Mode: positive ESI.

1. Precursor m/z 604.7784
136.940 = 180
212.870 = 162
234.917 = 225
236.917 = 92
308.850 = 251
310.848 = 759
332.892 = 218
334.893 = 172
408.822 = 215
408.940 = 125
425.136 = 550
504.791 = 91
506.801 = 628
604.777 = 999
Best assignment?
Likely inorganic or metal-containing ion. Eluted at 27 s.

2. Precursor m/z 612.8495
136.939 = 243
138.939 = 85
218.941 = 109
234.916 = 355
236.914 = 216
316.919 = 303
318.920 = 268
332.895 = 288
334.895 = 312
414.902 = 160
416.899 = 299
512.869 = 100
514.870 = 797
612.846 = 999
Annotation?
Likely inorganic or metal-containing ion. Eluted at 27 s.

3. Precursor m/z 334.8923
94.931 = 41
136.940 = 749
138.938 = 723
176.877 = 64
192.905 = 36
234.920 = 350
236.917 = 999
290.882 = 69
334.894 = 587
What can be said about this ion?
Likely inorganic or metal-containing ion. Eluted at 28 s.

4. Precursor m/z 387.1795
105.071 = 635 <C8H9+>
121.065 = 82 <C8H9O+>
147.065 = 25
222.989 = 19
267.124 = 30 <C14H19O5+ (loss of C8H8O)>
281.104 = 35 <C14H17O6+ (loss of C8H10)>
369.163 = 25
387.180 = 999 <C22H27O6+ (precursor)>
Best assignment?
C22H27O6+; most likely C22H26O6 as [M+H]+. No structure assigned. Eluted at 28 s.
Candidates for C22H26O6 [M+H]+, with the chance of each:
  Cc1ccc(C2OC3COC(c4ccc(C)cc4)OC3C(C(O)CO)O2)cc1, p=0.51
  Cc1ccc(C2OCC(C3OC(c4ccc(C)cc4)OC3C(O)CO)O2)cc1, p=0.05
  Cc1ccc(C2OCC(C(O)C(O)C3COC(c4ccc(C)cc4)O3)O2)cc1, p=0.04
  other, p=0.40

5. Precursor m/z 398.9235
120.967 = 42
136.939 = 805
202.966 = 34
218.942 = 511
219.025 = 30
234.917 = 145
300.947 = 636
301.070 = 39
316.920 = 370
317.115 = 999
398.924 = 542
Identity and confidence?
Likely inorganic or metal-containing ion. Eluted at 28 s.

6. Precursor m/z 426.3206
159.116 = 57 <C12H15+>
319.243 = 48
337.254 = 118 <C24H33O+ (loss of H11NO4)>
355.264 = 999 <C24H35O2+ (loss of H9NO3)>
373.275 = 718 <C24H37O3+ (loss of 2 H2O + NH3)>
391.283 = 452 <C24H39O4+ (loss of H2O + NH3)>
424.785 = 151
Identity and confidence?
Tentatively cholic acid, CC(CCC(=O)O)C1CCC2C3C(O)CC4CC(O)CCC4(C)C3CC(O)C12C (C24H40O5, [M+NH4]+). Eluted at 29 s.
Candidates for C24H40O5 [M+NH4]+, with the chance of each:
  cholic acid, CC(CCC(=O)O)C1CCC2C3C(O)CC4CC(O)CCC4(C)C3CC(O)C12C, p=0.63
  avicholic acid, CC(CCC(=O)O)C1C(O)CC2C3C(O)CC4CC(O)CCC4(C)C3CCC21C, p=0.04
  other, p=0.33

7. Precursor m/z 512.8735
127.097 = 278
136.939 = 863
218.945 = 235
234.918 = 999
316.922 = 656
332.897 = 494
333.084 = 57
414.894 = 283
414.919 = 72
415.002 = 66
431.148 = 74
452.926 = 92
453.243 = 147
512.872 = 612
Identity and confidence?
Likely inorganic or metal-containing ion. Eluted at 29 s.

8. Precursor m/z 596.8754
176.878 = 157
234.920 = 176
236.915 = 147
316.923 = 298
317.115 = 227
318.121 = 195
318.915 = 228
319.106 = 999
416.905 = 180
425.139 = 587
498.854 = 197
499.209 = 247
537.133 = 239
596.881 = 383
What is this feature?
Likely inorganic or metal-containing ion. A better scan would help confirm this. Eluted at 29 s.

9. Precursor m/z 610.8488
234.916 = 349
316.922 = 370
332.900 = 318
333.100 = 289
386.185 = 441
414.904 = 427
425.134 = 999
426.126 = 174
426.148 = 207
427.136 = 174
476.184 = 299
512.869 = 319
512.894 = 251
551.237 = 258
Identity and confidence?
Likely inorganic or metal-containing ion. A better scan would help confirm this. Eluted at 29 s.

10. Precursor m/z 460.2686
74.098 = 29
119.086 = 117 <C9H11+>
135.080 = 30 <C9H11O+>
281.140 = 23
415.212 = 210 <C24H31O6+ (loss of C2H7N)>
425.258 = 6
443.283 = 9
460.270 = 999 <C26H38NO6+ (precursor)>
What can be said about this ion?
Ion formula probably C26H38NO6+. Eluted at 33 s.

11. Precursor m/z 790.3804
105.069 = 51 <C8H9+>
267.124 = 69 <C14H19O5+>
387.179 = 999 <C22H27O6+>
404.207 = 650 <C22H30NO6+>
415.213 = 48 <C24H31O6+>
453.165 = 88
454.170 = 66 <C21H28NO10+>
730.200 = 31
790.387 = 375 <C44H56NO12+ (precursor)>
What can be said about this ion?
Ion formula probably C44H56NO12+. Another ion of the same compound would help confirm this. Eluted at 34 s.

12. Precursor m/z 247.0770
79.056 = 24
91.055 = 389 <C7H7+ (loss of C7H8O2S)>
119.089 = 66
129.057 = 39
133.064 = 74 <C9H9O+ (loss of C5H6OS)>
135.079 = 46 <C9H11O+ (loss of C5H4OS)>
145.100 = 24
149.064 = 25
155.016 = 220 <C7H7O2S+ (loss of C7H8)>
212.131 = 49
229.113 = 41
229.153 = 87
230.139 = 144
247.080 = 999 <C14H15O2S+ (precursor)>
Which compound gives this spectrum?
Ion formula probably C14H15O2S+. Eluted at 38 s.
Candidates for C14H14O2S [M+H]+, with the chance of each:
  1-methyl-4-(4-methylphenyl)sulfonylbenzene, Cc1ccc(S(=O)(=O)c2ccc(C)cc2)cc1, p=0.38
  other, p=0.62

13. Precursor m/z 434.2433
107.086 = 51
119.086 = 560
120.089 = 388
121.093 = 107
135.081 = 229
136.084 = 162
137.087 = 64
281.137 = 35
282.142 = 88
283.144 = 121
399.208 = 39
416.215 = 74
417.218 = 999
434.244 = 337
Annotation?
Neutral losses: NH3 to 417.218. Candidate ion formulas, none certain: C26H32N3O3+, score 0.88. Top candidate: [M+H]+ of C26H31N3O3. If C26H32N3O3+: fragments: 417.218 C26H29N2O3+, 283.144 C17H19N2O2+, 135.081 C9H11O+, 119.086 C9H11+, 107.086 C8H11+. Eluted at 38 s.

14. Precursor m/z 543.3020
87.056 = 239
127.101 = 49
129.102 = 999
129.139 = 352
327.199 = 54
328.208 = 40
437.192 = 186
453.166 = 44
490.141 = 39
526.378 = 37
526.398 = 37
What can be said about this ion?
Fragments with one fitting formula: 129.139 C7H17N2+, 87.056 C3H7N2O+. Candidate ion formulas, none certain: C25H43N4O9+, score 0.22. Eluted at 39 s.

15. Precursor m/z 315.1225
105.034 = 130 <C7H5O+ benzoyl>
149.059 = 999 <C9H9O2+ (loss of C9H10O3)>
187.111 = 144 <C13H15O+ (loss of C5H4O4)>
280.233 = 57
315.122 = 95 <C18H19O5+ (precursor)>
Best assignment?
Likely Diethylene glycol dibenzoate, O=C(OCCOCCOC(=O)c1ccccc1)c1ccccc1 (C18H18O5, [M+H]+). Likely class: Benzene and substituted derivatives. Eluted at 41 s.
Candidates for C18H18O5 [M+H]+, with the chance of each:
  Diethylene glycol dibenzoate, O=C(OCCOCCOC(=O)c1ccccc1)c1ccccc1, p=0.87
  other, p=0.13

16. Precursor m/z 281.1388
69.035 = 156
91.054 = 90 <C7H7+ (loss of C8H14O5)>
105.070 = 99 <C8H9+ (loss of C7H12O5)>
107.086 = 378 <C8H11+ (loss of C7H10O5)>
119.086 = 65 <C9H11+ (loss of C6H10O5)>
129.054 = 80 <C6H9O3+ (loss of C9H12O2)>
133.064 = 366 <C9H9O+ (loss of C6H12O4)>
135.080 = 931 <C9H11O+ (loss of C6H10O4)>
147.065 = 123 <C6H11O4+ (loss of C9H10O)>
149.023 = 212 <C8H5O3+ (loss of C7H16O2)>
150.027 = 279
151.028 = 336
207.092 = 73
281.139 = 999 <C15H21O5+ (precursor)>
What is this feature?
C15H21O5+; most likely C15H20O5 as [M+H]+. No structure assigned. Eluted at 43 s.

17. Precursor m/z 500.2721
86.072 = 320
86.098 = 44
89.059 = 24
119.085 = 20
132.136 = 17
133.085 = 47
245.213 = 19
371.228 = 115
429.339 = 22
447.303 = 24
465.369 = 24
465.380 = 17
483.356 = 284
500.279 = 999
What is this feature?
Neutral losses: C5H7NO3 to 371.228. Fragments with one fitting formula: 119.085 C9H11+, 89.059 C4H9O2+. Eluted at 44 s.

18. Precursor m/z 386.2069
83.051 = 57
175.014 = 47
257.057 = 98 <C11H14O5P+ (loss of C8H19N)>
313.120 = 805 <C15H22O5P+ (loss of C4H11N)>
369.182 = 999 <C19H30O5P+ (loss of NH3)>
386.210 = 209 <C19H33NO5P+ (precursor)>
Best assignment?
Ion formula probably C19H33NO5P+. Eluted at 48 s.

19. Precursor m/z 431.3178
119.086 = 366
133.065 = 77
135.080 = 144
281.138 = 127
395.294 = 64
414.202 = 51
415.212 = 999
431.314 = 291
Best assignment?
Composition C27H43O4+; not identified further. Some main peaks are unassigned, so the spectrum may be mixed. Eluted at 48 s.

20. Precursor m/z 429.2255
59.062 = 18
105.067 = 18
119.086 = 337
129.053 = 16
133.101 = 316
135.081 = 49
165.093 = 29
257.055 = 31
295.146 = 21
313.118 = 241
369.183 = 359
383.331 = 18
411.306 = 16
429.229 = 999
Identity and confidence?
Fragments with one fitting formula: 133.101 C10H13+, 119.086 C9H11+. Eluted at 50 s.

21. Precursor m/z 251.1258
105.071 = 170 <C8H9+ (loss of C6H10O4)>
133.065 = 999 <C9H9O+ (loss of C5H10O3)>
149.023 = 475 <C8H5O3+ (loss of C6H14O)>
166.129 = 72
167.133 = 38
177.054 = 77 <C10H9O3+ (loss of C4H10O)>
209.184 = 120
251.128 = 358 <C14H19O4+ (precursor)>
What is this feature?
C14H19O4+; most likely C14H18O4 as [M+H]+. No structure assigned. Eluted at 53 s.

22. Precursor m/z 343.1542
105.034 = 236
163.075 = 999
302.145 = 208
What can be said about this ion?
Candidate ion formulas, none certain: C20H23O5+, score 0.50. Eluted at 55 s.

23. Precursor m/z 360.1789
105.034 = 181 <C7H5O+>
163.076 = 999 <C10H11O2+ (loss of C10H15NO3)>
343.154 = 256 <C20H23O5+ (loss of NH3)>
360.183 = 81 <C20H26NO5+ (precursor)>
Annotation?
Tentatively Di(propylene glycol) dibenzoate, CC(COCC(C)OC(=O)c1ccccc1)OC(=O)c1ccccc1 or a related isomer (C20H22O5, [M+NH4]+). Eluted at 56 s.
Candidates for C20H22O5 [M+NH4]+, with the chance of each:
  Di(propylene glycol) dibenzoate, CC(COCC(C)OC(=O)c1ccccc1)OC(=O)c1ccccc1, p=0.40
  3-(3-benzoyloxypropoxy)propyl benzoate, O=C(OCCCOCCCOC(=O)c1ccccc1)c1ccccc1, p=0.08
  2-(2-benzoyloxypropoxy)propyl benzoate, CC(COC(=O)c1ccccc1)OCC(C)OC(=O)c1ccccc1, p=0.04
  2-(1-benzoyloxypropan-2-yloxy)propyl benzoate, CC(COC(=O)c1ccccc1)OC(C)COC(=O)c1ccccc1, p=0.03
  other, p=0.45

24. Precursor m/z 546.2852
88.113 = 67 <C5H14N+>
119.087 = 50
132.139 = 67 <C7H18NO+>
161.126 = 67
203.179 = 41 <C15H23+>
230.250 = 68
361.273 = 951 <C23H37O3+ (loss of C3H8NO6P)>
415.211 = 65
503.237 = 49 <C24H40O9P+ (loss of C2H5N)>
511.379 = 54
528.290 = 50
529.363 = 53
529.394 = 84
546.286 = 999 <C26H45NO9P+ (precursor)>
What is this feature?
Ion formula probably C26H45NO9P+. Eluted at 57 s.

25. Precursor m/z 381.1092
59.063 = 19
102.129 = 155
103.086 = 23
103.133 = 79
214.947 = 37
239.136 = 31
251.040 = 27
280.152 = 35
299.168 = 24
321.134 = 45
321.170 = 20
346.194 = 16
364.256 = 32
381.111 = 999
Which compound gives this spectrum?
Fragments with one fitting formula: 103.086 C4H11N2O+. Eluted at 58 s.

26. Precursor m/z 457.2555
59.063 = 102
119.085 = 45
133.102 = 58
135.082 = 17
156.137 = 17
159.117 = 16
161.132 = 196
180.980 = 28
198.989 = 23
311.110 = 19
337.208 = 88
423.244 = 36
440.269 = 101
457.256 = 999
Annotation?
Ion formula probably C27H37O6+. Possibly formed in the source. Eluted at 61 s.

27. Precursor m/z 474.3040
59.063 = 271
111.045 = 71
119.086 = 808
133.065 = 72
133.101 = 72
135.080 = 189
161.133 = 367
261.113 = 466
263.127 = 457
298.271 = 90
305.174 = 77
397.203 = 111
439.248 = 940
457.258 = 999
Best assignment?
Fragments with one fitting formula: 161.133 C12H17+, 133.101 C10H13+, 119.086 C9H11+, 111.045 C6H7O2+. Eluted at 61 s.

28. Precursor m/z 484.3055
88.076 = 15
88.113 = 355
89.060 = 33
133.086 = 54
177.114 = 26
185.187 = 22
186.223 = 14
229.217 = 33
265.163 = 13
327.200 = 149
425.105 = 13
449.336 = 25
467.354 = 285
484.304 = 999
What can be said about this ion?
Fragments with one fitting formula: 89.060 C4H9O2+, 88.113 C5H14N+. Eluted at 62 s.

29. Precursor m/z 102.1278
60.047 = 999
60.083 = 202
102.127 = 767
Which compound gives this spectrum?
Ion formula probably C6H16N+. Eluted at 65 s.

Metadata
Run type: pooled QC
Method: QTOF positive mode
Title: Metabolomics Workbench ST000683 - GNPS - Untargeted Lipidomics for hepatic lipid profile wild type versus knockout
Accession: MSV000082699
